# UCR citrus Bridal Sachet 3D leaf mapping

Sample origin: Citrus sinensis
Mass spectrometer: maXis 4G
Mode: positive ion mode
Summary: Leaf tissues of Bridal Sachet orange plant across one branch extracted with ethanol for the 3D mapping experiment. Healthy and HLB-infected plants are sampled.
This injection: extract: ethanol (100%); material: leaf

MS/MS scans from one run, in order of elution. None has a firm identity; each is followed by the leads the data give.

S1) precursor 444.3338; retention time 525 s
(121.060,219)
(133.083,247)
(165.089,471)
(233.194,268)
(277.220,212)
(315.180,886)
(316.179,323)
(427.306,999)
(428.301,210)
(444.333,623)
Tentative composition C24H46NO6+. Confidence 0.61.
Peak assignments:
  444.333: C24H46NO6+ precursor
  428.301: C23H42NO6+ (loss of CH4)
  427.306: C24H43O6+ (loss of NH3)
  315.180: C16H27O6+
  165.089: C10H13O2+
Candidates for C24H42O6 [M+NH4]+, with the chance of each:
  0.11 CCCCCC(C)(C)c1ccc(OCCOCCOCCOCCOCCO)cc1
  0.04 CCCCCCCCc1ccc(OCCOCCOCCOCCOCCO)cc1
  0.85 not listed

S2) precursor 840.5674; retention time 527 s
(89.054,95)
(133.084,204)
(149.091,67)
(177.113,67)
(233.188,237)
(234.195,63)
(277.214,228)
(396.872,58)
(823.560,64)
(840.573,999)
Tentative composition C42H82NO15+.

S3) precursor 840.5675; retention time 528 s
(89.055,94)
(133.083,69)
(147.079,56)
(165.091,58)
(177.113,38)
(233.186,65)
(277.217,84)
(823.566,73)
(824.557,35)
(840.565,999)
Tentative composition C42H82NO15+.

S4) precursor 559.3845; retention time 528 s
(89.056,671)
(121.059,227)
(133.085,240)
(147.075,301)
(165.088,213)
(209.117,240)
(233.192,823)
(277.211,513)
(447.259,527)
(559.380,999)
Composition C30H55O9+; not identified further. This ion alone may not settle the call. Some main peaks are unassigned, so the spectrum may be mixed.

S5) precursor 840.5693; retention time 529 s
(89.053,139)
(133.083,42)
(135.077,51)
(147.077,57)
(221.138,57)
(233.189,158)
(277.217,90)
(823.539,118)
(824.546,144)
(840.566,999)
Tentative composition C42H82NO15+. This spectrum alone may not be enough to confirm it. Confidence 0.67.
Peak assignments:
  840.566: C42H82NO15+ precursor
  823.539: C42H79O15+ (loss of NH3)
  277.217: C18H29O2+
  233.189: C16H25O+
  221.138: C10H21O5+

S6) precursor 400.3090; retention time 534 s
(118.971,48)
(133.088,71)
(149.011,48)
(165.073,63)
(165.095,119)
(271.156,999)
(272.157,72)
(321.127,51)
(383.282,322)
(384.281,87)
Composition C22H42NO5+; not identified further. A better scan would help confirm this.

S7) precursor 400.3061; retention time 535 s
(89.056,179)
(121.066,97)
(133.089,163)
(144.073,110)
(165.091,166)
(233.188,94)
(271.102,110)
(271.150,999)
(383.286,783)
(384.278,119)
[M+NH4]+ of C22H38O5; best candidate, uncertain: Triton X-45(n=4), CC(C)(C)CC(C)(C)c1ccc(OCCOCCOCCOCCO)cc1. A better scan would help confirm this. Confidence 0.52.
Peak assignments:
  271.150: C14H23O5+
  165.091: C10H13O2+
  121.066: C8H9O+
Candidates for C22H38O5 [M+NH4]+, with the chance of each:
  0.52 Triton X-45(n=4), CC(C)(C)CC(C)(C)c1ccc(OCCOCCOCCOCCO)cc1
  0.48 not listed

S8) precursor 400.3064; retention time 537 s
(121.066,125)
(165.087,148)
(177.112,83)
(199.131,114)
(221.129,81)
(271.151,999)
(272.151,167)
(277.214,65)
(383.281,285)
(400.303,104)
Tentative composition C22H42NO5+. Confidence 0.86.
Peak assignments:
  400.303: C22H42NO5+ precursor
  383.281: C22H39O5+ (loss of NH3)
  272.151: C13H22NO5+
  271.151: C14H23O5+
  199.131: C11H19O3+
